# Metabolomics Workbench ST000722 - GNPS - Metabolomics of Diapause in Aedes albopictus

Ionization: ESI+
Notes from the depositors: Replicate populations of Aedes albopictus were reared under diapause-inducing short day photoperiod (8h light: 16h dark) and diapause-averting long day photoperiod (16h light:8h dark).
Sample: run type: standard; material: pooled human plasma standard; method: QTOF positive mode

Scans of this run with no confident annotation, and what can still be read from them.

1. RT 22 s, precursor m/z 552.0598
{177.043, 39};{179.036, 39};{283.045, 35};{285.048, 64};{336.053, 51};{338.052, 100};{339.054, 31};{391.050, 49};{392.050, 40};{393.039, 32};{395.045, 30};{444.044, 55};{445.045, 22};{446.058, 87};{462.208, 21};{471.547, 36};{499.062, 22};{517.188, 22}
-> Tentative formulas, best first: C14H24N3O16P2+ (score 0.16, explains 88%).

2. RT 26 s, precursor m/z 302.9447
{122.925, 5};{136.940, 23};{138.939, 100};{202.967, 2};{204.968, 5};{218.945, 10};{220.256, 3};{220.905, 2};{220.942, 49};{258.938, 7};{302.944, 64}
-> Reads as inorganic or metal-containing ion.

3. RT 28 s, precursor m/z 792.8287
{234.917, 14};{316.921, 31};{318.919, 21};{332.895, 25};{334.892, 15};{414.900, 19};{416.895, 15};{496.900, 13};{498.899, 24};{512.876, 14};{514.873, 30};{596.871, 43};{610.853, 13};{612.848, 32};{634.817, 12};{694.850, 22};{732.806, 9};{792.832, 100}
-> Mass differences fit C2H4O2 to 732.806, H3PO4 to 694.850.

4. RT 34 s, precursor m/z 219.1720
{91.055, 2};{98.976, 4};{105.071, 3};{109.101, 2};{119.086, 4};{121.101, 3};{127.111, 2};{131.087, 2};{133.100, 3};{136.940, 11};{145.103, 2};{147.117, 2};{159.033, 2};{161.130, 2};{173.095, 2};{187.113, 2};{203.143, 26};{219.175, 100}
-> Small ions: 147.117 C11H15+, 109.101 C8H13+.

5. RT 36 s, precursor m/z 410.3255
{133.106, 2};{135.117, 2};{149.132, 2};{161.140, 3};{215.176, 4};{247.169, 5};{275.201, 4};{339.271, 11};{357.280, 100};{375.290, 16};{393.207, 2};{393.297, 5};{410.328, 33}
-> Tentative formulas, best first: C24H44NO4+ (score 0.85, explains 46%). Top candidate: [M+NH4]+ of C24H40O4. Under C24H44NO4+: peaks explained: 375.290 C24H39O3+, 357.280 C24H37O2+. Mass differences fit H2O + NH3 to 375.290.

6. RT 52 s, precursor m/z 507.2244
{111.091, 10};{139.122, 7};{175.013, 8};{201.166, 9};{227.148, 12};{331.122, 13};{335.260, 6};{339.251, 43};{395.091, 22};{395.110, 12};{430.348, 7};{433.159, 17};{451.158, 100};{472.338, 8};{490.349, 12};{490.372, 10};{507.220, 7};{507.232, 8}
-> Small ions: 139.122 C8H15N2+, 111.091 C6H11N2+.

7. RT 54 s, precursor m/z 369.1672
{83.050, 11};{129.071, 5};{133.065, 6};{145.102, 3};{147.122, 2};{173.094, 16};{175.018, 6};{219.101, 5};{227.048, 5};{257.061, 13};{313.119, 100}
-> Tentative composition C20H26NaO5+.

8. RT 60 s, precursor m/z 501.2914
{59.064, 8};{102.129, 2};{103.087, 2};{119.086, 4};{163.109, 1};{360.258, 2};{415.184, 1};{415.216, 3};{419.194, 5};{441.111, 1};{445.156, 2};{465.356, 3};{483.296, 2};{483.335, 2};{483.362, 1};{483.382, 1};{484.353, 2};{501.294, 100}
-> Small ions: 119.086 C9H11+, 103.087 C4H11N2O+.

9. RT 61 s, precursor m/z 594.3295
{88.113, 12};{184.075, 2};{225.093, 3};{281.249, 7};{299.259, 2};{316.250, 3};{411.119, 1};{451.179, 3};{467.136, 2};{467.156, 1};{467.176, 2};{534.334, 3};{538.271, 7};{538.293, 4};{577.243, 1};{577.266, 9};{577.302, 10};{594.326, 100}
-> Mass differences fit NH3 to 577.302. Small ions: 88.113 C5H14N+.

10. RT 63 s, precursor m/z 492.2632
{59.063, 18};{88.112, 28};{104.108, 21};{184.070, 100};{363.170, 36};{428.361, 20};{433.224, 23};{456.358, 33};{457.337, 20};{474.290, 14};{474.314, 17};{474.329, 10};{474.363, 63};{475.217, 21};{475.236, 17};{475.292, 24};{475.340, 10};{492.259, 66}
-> Mass differences fit NH3 to 475.236. Small ions: 104.108 C5H14NO+, 88.112 C5H14N+. Often a marker: 104.108 (choline); isomers are possible.

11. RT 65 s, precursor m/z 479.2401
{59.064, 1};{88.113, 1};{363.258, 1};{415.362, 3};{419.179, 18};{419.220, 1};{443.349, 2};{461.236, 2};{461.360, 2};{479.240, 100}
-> Tentative composition C27H36NaO6+.

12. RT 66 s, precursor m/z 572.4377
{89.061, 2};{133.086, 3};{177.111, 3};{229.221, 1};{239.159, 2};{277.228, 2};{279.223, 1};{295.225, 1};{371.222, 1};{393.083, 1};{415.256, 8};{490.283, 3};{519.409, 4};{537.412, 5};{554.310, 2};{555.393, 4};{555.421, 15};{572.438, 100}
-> Composition C28H62NO10+; not identified further. This scan alone may not settle the call.

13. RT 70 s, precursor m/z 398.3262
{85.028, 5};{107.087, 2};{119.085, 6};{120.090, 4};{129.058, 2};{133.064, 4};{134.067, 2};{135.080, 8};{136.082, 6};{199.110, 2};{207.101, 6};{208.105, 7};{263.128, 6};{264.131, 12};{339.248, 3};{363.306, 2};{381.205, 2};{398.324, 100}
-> Small ions: 119.085 C9H11+, 85.028 C4H5O2+.

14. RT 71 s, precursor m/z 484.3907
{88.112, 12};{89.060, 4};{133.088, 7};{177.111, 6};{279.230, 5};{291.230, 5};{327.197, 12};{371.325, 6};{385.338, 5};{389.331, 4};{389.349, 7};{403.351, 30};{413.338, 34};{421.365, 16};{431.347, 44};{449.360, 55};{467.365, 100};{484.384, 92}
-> Mass differences fit NH3 to 467.365. Small ions: 88.112 C5H14N+.

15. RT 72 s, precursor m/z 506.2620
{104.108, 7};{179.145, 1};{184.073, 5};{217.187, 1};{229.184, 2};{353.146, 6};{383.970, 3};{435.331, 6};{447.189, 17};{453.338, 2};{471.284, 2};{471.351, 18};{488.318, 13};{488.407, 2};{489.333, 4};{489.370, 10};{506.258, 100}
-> Mass differences fit C3H9N to 447.189. Small ions: 104.108 C5H14NO+. Often a marker: 104.108 (choline); isomers are possible.

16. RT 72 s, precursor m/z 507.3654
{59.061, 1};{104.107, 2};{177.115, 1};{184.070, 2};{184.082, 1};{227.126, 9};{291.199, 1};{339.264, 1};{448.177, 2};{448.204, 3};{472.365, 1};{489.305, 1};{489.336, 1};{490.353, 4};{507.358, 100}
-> Small ions: 104.107 C5H14NO+, 59.061 C2H7N2+. Often a marker: 104.107 (choline); isomers are possible.

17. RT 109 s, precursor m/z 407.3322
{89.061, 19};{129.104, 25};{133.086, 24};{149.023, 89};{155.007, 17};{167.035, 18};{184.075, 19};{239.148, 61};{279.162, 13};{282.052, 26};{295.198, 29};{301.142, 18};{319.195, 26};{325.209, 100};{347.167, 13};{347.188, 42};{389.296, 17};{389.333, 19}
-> Small ions: 133.086 C6H13O3+. Often a marker: 133.086 (polyethylene glycol unit); isomers are possible.

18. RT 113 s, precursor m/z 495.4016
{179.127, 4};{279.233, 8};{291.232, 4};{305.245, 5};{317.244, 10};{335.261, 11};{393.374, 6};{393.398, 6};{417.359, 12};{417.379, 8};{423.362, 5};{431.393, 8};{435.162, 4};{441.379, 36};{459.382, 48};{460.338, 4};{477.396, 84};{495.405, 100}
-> Ion C30H55O5+, likely [M+H]+ of C30H54O5; structure open.
Fragment ions: 179.127 C8H19O4+; 291.232 C19H31O2+; 393.374 C26H49O2+ loss of C4H6O3; 417.359 C24H49O5+ loss of C6H6; 423.362 C30H47O+ loss of H8O4; 459.382 C30H51O3+ loss of 2 H2O; 477.396 C30H53O4+ loss of H2O; 495.405 precursor

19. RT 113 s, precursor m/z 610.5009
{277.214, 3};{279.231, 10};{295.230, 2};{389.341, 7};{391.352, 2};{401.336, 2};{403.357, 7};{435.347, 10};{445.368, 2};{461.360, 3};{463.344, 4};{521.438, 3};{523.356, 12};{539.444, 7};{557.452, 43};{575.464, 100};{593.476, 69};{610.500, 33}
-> Tentative formulas, best first: C34H69NNaO6+ (score 0.09, explains 73%). Mass differences fit NH3 to 593.476, H2O + NH3 to 575.464.

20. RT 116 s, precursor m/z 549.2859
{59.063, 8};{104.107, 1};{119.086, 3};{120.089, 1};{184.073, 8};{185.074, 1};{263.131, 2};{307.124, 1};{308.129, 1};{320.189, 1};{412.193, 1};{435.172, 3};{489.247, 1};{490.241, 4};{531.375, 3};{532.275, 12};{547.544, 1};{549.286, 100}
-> Small ions: 119.086 C9H11+, 104.107 C5H14NO+.

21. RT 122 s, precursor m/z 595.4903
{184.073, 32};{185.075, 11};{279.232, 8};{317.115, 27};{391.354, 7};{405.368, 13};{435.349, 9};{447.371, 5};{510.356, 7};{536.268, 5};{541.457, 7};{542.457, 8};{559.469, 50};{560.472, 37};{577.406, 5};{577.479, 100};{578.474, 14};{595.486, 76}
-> Mass differences fit H2O to 577.479, 2 H2O to 559.469.

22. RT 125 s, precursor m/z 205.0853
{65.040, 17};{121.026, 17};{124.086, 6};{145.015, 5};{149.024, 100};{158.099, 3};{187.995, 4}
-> [M+H-H2O]+ of C12H14O4, probably Monobutyl phthalate, CCCCOC(=O)c1ccccc1C(=O)O. Class: Benzene and substituted derivatives. This scan alone may not settle the call.
Possible structures for C12H14O4 [M+H-H2O]+ (probability): Monobutyl phthalate, CCCCOC(=O)c1ccccc1C(=O)O, p=72%; other, p=28%
Fragment ions: 149.024 C8H5O3+ (piece *C(=O)c1ccccc1C(=O)O)

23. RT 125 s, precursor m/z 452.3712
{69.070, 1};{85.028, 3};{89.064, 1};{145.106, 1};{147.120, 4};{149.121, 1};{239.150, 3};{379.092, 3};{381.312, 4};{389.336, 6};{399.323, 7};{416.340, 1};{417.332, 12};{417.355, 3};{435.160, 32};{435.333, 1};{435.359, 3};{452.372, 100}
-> Tentative composition C27H50NO4+. This scan alone may not settle the call.

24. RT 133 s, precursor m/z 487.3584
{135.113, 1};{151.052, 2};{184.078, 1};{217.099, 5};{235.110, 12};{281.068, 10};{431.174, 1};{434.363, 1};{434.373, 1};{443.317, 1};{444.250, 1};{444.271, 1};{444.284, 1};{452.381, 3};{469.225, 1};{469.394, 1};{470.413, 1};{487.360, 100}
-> Tentative composition C25H52NaO7+. This ion alone may not settle the call.

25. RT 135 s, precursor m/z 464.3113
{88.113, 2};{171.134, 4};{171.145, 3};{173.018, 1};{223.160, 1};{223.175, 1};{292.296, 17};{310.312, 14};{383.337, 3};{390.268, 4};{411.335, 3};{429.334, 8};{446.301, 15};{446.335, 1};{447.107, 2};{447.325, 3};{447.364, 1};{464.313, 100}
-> Mass differences fit H2O to 446.301. Small ions: 88.113 C5H14N+.
